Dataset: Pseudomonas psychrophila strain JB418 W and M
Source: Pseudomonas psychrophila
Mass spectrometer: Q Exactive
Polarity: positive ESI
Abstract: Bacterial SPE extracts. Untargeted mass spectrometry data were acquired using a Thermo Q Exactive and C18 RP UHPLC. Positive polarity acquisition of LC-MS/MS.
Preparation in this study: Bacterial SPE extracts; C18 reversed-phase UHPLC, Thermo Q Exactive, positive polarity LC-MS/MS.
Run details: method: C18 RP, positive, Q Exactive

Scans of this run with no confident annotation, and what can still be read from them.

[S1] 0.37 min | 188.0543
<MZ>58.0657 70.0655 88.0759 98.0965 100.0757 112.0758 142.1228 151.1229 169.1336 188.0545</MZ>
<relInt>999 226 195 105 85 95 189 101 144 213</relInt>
Composition C6H7N5NaO+; not identified further. This ion alone may not settle the call.

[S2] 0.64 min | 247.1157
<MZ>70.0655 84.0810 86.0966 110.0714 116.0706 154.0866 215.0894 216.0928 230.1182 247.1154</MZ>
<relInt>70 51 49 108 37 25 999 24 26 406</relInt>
Precursor loses CH4O to 215.0894. Low-mass fragments fit 110.0714 C5H8N3+, 84.0810 C5H10N+, 70.0655 C4H8N+. Formula candidates: C15H19OS+ (32% of fragment height). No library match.

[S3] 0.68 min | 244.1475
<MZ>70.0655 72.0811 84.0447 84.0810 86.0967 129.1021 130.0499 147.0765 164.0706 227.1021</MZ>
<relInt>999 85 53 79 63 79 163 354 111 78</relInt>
Low-mass fragments fit 129.1021 C6H13N2O+, 72.0811 C4H10N+, 70.0655 C4H8N+. Often a marker: 70.0655 (proline immonium); isomers are possible. No confident formula. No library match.

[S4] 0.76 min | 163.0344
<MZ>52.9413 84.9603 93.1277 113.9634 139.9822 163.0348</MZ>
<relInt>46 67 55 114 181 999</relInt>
Reads as inorganic or metal-containing ion.

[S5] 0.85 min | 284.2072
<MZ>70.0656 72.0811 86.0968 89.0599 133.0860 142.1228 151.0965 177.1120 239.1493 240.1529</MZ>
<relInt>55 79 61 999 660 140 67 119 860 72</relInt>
Precursor loses C2H7N to 239.1493. Fragment formulas: 239.1493 C10H23O6+, 89.0599 C4H9O2+. [M+NH4]+ of C12H26O6; best candidate, uncertain: 3,6,9,12,15-Pentaoxaheptadecan-1-ol, CCOCCOCCOCCOCCOCCO. Class: Organooxygen compounds.
Ranked candidates for C12H26O6 [M+NH4]+: 3,6,9,12,15-Pentaoxaheptadecan-1-ol, CCOCCOCCOCCOCCOCCO, p=0.53; other, p=0.47

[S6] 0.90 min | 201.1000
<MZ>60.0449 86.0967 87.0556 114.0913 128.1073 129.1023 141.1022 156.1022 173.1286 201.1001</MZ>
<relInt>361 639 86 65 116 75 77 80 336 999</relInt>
Low-mass fragments fit 128.1073 C7H14NO+, 86.0967 C5H12N+, 60.0449 C2H6NO+. Often a marker: 86.0967 (leucine or isoleucine immonium); isomers are possible. No confident formula. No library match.

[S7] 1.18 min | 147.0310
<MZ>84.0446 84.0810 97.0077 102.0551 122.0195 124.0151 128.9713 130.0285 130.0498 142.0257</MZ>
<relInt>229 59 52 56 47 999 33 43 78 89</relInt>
Low-mass fragments fit 84.0446 C4H6NO+. Often a marker: 84.0446 (glutamate or glutamine fragment); isomers are possible. No confident formula. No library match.

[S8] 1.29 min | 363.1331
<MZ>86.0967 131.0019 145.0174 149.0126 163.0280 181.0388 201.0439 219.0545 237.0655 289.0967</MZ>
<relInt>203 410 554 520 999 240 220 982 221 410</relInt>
Low-mass fragments fit 86.0967 C5H12N+. Often a marker: 86.0967 (leucine or isoleucine immonium); isomers are possible. No confident formula. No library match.
